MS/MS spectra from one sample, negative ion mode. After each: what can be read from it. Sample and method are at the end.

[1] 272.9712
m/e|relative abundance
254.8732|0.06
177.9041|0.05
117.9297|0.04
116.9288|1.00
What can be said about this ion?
Reads as inorganic or metal-containing ion. The spectrum may be mixed. Retention 1.5 min. CE 30.

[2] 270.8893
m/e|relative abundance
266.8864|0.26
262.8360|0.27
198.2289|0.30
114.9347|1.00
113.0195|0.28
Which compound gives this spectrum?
Reads as inorganic or metal-containing ion. Retention 1.5 min. CE 30.

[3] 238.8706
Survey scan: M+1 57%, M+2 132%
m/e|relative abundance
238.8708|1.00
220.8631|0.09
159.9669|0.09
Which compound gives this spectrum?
Reads as inorganic or metal-containing ion. This scan alone may not settle the call. Retention 1.5 min. CE 30.

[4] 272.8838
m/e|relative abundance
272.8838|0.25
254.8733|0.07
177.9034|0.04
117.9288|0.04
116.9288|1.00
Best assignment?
Reads as inorganic or metal-containing ion. Retention 1.4 min. CE 30.

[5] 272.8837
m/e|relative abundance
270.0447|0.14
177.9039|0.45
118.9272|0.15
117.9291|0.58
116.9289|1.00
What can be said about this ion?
Reads as inorganic or metal-containing ion. Retention 1.4 min. CE 30.

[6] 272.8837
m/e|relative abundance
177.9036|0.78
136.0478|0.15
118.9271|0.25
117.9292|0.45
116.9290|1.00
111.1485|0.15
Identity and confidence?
Reads as inorganic or metal-containing ion. Retention 1.5 min. CE 30.

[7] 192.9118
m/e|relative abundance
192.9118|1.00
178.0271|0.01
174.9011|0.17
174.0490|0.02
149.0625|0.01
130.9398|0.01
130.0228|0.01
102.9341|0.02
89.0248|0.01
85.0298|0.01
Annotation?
Reads as inorganic or metal-containing ion. Retention 1.6 min. CE 30.

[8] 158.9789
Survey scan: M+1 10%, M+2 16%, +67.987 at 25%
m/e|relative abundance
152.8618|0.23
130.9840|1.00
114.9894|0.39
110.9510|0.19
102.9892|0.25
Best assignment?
Reads as inorganic or metal-containing ion. Retention 1.5 min. CE 30.

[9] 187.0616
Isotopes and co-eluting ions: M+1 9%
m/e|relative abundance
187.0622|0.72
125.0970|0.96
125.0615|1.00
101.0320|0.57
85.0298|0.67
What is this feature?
Best ion formula, uncertain: C8H11O5-. Retention 1.5 min. CE 30.
Annotated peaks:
  187.0622: precursor
  125.0615: C7H9O2- (loss of CH2O3)
  85.0298: C4H5O2-

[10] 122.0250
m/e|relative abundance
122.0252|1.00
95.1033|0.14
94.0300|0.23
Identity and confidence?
Ion C6H4NO2-, likely [M-H]- of C6H5NO2; structure open. This scan alone may not settle the call. Retention 1.5 min. CE 30.
Possible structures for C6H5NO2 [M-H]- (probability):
  5-iminocyclohex-3-ene-1,2-dione, N=C1C=CC(=O)C(=O)C1 14%
  5-hydroxypyridine-2-carbaldehyde, O=Cc1ccc(O)cn1 4%
  none of these 82%
Annotated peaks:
  122.0252: precursor
  94.0300: C5H4NO- (loss of CO)

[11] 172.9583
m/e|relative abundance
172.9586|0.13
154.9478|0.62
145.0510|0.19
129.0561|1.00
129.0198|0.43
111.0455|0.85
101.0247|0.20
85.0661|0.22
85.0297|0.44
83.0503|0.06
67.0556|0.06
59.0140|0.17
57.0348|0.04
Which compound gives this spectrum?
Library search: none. No confident formula. Losses from the precursor: H2O to 154.9478. The spectrum may be mixed. Retention 1.5 min. CE 30.

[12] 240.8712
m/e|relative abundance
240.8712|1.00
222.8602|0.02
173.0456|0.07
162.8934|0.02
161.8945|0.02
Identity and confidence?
Reads as inorganic or metal-containing ion. This scan alone may not settle the call. Retention 1.5 min. CE 30.

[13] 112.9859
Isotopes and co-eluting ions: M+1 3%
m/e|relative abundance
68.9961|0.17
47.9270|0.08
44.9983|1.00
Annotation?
Ion C2F3O2-, likely [M-H]- of C2HF3O2; structure open. Some main peaks are unassigned, so the spectrum may be mixed. Retention 1.5 min. CE 30.

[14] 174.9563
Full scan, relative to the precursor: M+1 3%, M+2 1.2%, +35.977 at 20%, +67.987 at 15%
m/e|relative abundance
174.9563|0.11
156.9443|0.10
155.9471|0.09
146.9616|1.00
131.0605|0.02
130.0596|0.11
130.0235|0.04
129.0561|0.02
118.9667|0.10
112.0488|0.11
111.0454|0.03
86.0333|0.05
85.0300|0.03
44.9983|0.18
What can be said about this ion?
Reads as inorganic or metal-containing ion. This scan alone may not settle the call. Retention 1.4 min. CE 30.

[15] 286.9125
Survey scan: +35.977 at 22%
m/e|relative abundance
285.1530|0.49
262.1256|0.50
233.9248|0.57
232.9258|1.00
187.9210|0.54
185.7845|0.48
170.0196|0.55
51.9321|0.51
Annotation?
Reads as inorganic or metal-containing ion. Retention 1.4 min. CE 30.

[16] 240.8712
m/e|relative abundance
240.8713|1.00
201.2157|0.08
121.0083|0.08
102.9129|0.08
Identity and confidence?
Reads as inorganic or metal-containing ion. This scan alone may not settle the call. Retention 1.4 min. CE 30.

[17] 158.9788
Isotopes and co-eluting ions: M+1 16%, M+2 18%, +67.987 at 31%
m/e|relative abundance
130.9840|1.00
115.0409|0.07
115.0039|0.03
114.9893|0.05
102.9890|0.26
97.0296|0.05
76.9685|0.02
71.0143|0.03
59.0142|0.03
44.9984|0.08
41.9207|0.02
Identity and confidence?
Likely magnesium adduct ion: MgC3H3O6-. Retention 1.4 min. CE 30.

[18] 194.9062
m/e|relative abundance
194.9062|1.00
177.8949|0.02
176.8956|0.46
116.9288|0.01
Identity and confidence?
Reads as inorganic or metal-containing ion. Retention 1.6 min. CE 30.

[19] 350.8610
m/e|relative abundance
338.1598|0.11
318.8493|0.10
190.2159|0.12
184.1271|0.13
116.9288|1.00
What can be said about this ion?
Reads as inorganic or metal-containing ion. This scan alone may not settle the call. Retention 1.4 min. CE 30.

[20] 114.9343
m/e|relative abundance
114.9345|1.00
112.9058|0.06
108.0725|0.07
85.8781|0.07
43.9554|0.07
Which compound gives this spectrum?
Reads as inorganic or metal-containing ion. Retention 1.5 min. CE 30.

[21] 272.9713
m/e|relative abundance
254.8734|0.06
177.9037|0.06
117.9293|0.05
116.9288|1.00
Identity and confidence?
Reads as inorganic or metal-containing ion. The spectrum may be mixed. Retention 1.5 min. CE 30.

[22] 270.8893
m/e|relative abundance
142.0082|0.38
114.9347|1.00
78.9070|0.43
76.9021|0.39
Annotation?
Reads as inorganic or metal-containing ion. Retention 1.4 min. CE 30.

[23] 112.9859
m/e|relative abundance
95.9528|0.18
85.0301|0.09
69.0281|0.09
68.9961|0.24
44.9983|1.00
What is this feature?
Composition C2F3O2-; not identified further. Some main peaks are unassigned, so the spectrum may be mixed. Retention 1.5 min. CE 30.

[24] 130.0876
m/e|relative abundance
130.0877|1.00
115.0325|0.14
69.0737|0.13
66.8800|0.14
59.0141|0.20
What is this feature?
Ion C6H12NO2-, likely [M-H]- of C6H13NO2; structure open. Retention 1.5 min. CE 30.

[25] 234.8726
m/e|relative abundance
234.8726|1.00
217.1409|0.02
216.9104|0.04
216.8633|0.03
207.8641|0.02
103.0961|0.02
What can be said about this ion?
Reads as inorganic or metal-containing ion. Retention 1.5 min. CE 30.

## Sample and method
Instrument: Thermo Orbitrap Exploris 120
Study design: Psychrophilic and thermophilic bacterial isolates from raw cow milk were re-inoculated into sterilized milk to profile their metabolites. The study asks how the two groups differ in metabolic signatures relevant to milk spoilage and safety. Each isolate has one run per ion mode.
Sample: material: sterilized milk culture; method: negative ion mode; treatment: psychrophilic isolate inoculated, 6.5 C for 10 days; group: psychrophile; strain: isolate D73
Project: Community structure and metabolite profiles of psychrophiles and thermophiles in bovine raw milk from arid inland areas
